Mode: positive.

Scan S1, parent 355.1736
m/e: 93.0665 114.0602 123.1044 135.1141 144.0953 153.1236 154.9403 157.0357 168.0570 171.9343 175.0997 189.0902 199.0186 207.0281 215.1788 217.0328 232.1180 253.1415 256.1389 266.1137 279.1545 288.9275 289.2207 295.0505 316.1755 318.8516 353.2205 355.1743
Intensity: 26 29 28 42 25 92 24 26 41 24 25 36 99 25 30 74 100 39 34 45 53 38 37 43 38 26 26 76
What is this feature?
Ion formula C16H28NaO7+; adduct and structure open. A better scan would help confirm this. Observed at 200 s.

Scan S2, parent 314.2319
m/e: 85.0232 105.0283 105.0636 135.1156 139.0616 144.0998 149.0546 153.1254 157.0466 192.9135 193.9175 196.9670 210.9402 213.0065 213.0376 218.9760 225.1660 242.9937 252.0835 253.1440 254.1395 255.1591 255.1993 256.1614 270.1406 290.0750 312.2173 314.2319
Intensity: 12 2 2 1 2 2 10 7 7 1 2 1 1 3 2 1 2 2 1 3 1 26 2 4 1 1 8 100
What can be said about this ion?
Tentative composition C17H32NO4+. A better scan would help confirm this. Observed at 201 s.

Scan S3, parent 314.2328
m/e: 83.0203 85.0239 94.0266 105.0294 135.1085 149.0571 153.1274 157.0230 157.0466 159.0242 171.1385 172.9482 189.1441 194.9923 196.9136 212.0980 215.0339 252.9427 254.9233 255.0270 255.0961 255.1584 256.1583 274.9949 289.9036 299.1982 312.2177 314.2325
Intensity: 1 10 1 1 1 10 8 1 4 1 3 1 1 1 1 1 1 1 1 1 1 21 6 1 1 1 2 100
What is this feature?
Tentative composition C17H32NO4+. Class: Fatty Acyls. A better scan would help confirm this. (p = 0.89). Observed at 202 s.
Assigned peaks: 94.0266: C5H4NO+; 153.1274: C10H17O+ (C7H15NO3 lost); 171.1385: C10H19O2+ (C7H13NO2 lost); 255.1584: C14H23O4+ (C3H9N lost); 314.2325: C17H32NO4+ precursor

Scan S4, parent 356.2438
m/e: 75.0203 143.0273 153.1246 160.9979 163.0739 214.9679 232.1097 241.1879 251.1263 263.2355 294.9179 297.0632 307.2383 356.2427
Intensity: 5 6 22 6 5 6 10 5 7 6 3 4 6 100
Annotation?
Tentative composition C19H34NO5+. A better scan would help confirm this. Observed at 202 s.

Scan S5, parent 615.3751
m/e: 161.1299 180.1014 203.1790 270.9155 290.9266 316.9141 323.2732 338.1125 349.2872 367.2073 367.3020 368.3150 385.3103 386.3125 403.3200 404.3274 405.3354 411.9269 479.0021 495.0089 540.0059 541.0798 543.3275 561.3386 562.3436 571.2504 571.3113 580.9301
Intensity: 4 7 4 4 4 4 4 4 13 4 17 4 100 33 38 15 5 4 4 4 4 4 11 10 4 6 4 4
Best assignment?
C32H55O11+; most likely C32H54O11 as [M+H]+. No structure assigned. Class: Steroids and steroid derivatives. (p = 0.81). Observed at 202 s.
Assigned peaks: 203.1790: C15H23+; 323.2732: C24H35+; 385.3103: C26H41O2+; 403.3200: C26H43O3+; 405.3354: C26H45O3+; 543.3275: C32H47O7+ (H8O4 lost); 561.3386: C32H49O8+ (3 H2O lost); 571.3113: C29H47O11+ (C3H8 lost)

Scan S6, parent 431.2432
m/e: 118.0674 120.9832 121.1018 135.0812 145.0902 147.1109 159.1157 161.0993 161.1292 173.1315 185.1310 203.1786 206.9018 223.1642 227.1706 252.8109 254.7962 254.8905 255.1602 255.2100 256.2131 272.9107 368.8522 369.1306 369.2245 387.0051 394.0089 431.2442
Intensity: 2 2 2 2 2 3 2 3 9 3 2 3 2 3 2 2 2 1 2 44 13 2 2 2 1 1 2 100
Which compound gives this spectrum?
Ion formula C25H35O6+; adduct and structure open. Class: Steroids and steroid derivatives. A better scan would help confirm this. (p = 0.96). Observed at 208 s.
Candidates for C25H38O8 [M+H-2H2O]+, with the chance of each: Androsterone glucuronide, CC12CCC3C(CCC4CC(OC5OC(C(=O)O)C(O)C(O)C5O)CCC43C)C1CCC2=O 0.30; other 0.70
Assigned peaks: 121.1018: C9H13+; 173.1315: C13H17+; 185.1310: C14H17+; 203.1786: C15H23+; 255.2100: C19H27+ (C6H8O6 lost); 431.2442: C25H35O6+ precursor

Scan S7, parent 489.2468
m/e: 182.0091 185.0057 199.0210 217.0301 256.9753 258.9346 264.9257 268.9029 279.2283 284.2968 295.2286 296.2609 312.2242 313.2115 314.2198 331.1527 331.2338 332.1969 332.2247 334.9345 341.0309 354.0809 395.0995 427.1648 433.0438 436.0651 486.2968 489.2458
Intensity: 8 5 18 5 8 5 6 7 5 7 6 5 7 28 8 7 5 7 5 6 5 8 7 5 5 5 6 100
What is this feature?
Tentative composition C25H38NaO8+. A better scan would help confirm this. Observed at 208 s.

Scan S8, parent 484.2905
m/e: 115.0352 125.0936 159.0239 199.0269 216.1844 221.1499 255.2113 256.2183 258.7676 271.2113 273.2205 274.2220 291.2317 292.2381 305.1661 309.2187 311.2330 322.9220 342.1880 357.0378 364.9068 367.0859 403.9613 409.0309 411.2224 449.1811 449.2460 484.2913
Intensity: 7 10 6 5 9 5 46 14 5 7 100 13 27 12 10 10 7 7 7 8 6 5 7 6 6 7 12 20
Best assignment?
Tentative composition C25H42NO8+. (p = 0.66). Observed at 208 s.
Candidates for C25H38O8 [M+NH4]+, with the chance of each: Androsterone glucuronide, CC12CCC3C(CCC4CC(OC5OC(C(=O)O)C(O)C(O)C5O)CCC43C)C1CCC2=O 0.23; 5alpha-dihydrotestosterone 17-O-(beta-glucuronate), CC12CCC(=O)CC1CCC1C2CCC2(C)C(OC3OC(C(=O)O)C(O)C(O)C3O)CCC12 0.03; other 0.74
Assigned peaks: 255.2113: C19H27+; 273.2205: C19H29O+; 291.2317: C19H31O2+ (C6H11NO6 lost); 309.2187: C22H29O+ (C3H13NO7 lost); 311.2330: C22H31O+ (C3H11NO7 lost); 342.1880: C17H28NO6+ (C8H14O2 lost); 484.2913: C25H42NO8+ precursor

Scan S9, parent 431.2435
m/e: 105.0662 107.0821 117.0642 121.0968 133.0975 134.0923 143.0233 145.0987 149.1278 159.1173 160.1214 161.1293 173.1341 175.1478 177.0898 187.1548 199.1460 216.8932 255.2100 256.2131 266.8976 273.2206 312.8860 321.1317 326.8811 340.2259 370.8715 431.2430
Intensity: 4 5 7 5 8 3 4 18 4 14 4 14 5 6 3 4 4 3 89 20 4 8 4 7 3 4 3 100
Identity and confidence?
Tentative composition C25H35O6+. A better scan would help confirm this. (p = 0.74). Observed at 209 s.
Assigned peaks: 159.1173: C12H15+; 175.1478: C13H19+; 199.1460: C15H19+; 255.2100: C19H27+ (C6H8O6 lost); 273.2206: C19H29O+ (C6H6O5 lost); 321.1317: C17H21O6+ (C8H14 lost); 431.2430: C25H35O6+ precursor

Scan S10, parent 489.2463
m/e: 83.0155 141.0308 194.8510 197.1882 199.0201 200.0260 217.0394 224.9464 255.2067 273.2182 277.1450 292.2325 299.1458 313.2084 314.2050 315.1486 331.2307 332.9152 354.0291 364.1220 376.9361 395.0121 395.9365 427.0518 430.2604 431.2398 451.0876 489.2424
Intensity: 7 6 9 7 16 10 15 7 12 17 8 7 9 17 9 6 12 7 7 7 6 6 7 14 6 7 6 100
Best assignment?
Tentative composition C25H38NaO8+. A better scan would help confirm this. Observed at 209 s.

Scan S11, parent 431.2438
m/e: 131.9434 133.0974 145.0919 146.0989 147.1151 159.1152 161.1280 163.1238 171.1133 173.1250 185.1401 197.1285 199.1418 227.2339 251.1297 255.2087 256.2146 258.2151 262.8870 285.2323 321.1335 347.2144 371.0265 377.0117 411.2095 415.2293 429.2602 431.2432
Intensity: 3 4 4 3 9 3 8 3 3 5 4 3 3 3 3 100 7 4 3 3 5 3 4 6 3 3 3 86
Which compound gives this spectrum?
Ion formula C25H35O6+; adduct and structure open. Class: Steroids and steroid derivatives. A better scan would help confirm this. (p = 0.96). Observed at 209 s.
Candidates for C25H38O8 [M+H-2H2O]+, with the chance of each: Androsterone glucuronide, CC12CCC3C(CCC4CC(OC5OC(C(=O)O)C(O)C(O)C5O)CCC43C)C1CCC2=O 0.30; other 0.70
Assigned peaks: 147.1151: C11H15+; 255.2087: C19H27+ (C6H8O6 lost); 321.1335: C17H21O6+ (C8H14 lost); 431.2432: C25H35O6+ precursor

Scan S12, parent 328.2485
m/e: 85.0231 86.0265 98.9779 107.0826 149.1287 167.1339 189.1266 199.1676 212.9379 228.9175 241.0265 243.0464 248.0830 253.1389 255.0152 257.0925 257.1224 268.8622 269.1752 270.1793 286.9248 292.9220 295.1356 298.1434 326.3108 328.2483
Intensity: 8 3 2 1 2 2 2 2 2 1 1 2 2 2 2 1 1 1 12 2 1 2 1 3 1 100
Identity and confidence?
Ion formula C18H34NO4+; adduct and structure open. A better scan would help confirm this. Observed at 214 s.

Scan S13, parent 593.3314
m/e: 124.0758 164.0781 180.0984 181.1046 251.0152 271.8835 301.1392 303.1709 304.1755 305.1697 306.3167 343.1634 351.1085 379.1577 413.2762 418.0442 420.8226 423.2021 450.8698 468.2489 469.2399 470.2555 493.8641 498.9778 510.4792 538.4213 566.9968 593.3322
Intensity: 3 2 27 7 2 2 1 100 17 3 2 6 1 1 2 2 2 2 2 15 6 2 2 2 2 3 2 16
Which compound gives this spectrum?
Tentatively Urobilinogen, CCC1=C(C)C(Cc2[nH]c(Cc3[nH]c(CC4NC(=O)C(C)=C4CC)c(C)c3CCC(=O)O)c(CCC(=O)O)c2C)NC1=O (C33H44N4O6, [M+H]+). Class: Tetrapyrroles and derivatives. (p = 0.70). Observed at 224 s.
Candidates for C33H44N4O6 [M+H]+, with the chance of each: Urobilinogen, CCC1=C(C)C(Cc2[nH]c(Cc3[nH]c(CC4NC(=O)C(C)=C4CC)c(C)c3CCC(=O)O)c(CCC(=O)O)c2C)NC1=O 0.70; CCC1=C(C)C(Cc2[nH]c(Cc3[nH]c(CC4NC(=O)C(CC)=C4C)c(C)c3CCC(=O)O)c(CCC(=O)O)c2C)NC1=O 0.06; other 0.24

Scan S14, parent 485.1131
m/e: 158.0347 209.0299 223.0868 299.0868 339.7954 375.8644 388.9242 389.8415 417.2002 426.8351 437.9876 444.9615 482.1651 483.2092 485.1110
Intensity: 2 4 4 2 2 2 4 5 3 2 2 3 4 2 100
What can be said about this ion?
Tentative composition C23H21F3N2NaO3S+. This ion alone may not settle the call. Observed at 306 s.

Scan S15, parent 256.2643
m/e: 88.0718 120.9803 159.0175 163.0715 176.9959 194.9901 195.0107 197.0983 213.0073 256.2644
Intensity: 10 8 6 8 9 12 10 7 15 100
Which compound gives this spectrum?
Tentative composition C16H34NO+. A better scan would help confirm this. Observed at 308 s.

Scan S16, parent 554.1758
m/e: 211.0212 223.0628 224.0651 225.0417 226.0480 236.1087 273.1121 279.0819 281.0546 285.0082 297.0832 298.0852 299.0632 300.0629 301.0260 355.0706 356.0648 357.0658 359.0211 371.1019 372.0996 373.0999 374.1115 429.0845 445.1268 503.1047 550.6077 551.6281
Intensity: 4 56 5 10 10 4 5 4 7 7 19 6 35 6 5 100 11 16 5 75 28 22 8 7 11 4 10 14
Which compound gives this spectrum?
Reads as siloxane background ion. (p = 0.95). Observed at 326 s.

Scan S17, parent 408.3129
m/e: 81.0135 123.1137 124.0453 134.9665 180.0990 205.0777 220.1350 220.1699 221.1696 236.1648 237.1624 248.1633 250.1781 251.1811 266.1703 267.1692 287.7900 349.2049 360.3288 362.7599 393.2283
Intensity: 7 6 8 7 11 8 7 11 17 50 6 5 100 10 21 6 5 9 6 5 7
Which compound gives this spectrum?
Tentative composition C24H42NO4+. A better scan would help confirm this. (p = 0.73). Observed at 327 s.
Assigned peaks: 220.1699: C14H22NO+ (C10H20O3 lost); 236.1648: C14H22NO2+ (C10H20O2 lost); 248.1633: C15H22NO2+ (C9H20O2 lost); 250.1781: C15H24NO2+ (C9H18O2 lost)

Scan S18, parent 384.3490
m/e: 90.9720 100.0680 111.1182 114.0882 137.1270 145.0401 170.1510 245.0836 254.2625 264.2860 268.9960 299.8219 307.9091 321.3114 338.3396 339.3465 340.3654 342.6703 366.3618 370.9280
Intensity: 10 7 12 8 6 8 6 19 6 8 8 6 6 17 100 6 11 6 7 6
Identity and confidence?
Tentative composition C23H46NO3+. (p = 0.56). Observed at 330 s.
Assigned peaks: 321.3114: C22H41O+ (CH5NO2 lost); 338.3396: C22H44NO+ (CH2O2 lost)

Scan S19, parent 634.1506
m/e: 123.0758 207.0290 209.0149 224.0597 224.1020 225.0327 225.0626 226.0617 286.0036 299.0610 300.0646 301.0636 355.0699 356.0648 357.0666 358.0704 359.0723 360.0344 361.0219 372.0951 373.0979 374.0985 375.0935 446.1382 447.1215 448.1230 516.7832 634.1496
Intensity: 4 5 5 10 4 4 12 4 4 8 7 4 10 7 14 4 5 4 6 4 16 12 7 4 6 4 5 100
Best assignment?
Tentative composition C27H30NaO16+. What was isolated is the M+1 isotope of that ion. (p = 0.51). Observed at 345 s.

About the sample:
Source: Homo sapiens
Instrument: maXis
Clinical group: healthy
Material: urine
Title: DrugMetabolism
